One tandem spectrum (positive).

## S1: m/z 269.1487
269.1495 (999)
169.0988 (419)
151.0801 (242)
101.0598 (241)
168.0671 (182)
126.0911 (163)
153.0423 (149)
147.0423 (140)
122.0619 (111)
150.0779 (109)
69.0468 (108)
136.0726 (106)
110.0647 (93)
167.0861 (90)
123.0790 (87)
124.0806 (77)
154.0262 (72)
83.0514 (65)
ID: Formula: undetermined. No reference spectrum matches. It comes off at 0.7 min.

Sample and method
Species: Ceratotherium simum simum
MS platform: maXis
Study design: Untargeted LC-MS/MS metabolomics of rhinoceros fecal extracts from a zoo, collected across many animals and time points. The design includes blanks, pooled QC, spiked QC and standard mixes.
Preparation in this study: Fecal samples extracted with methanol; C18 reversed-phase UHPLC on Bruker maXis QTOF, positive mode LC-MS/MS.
Extract: methanol
Material: feces
Method: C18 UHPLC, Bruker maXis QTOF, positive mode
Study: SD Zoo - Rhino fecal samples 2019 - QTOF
Keywords: rhino, transition, fecal metabolome
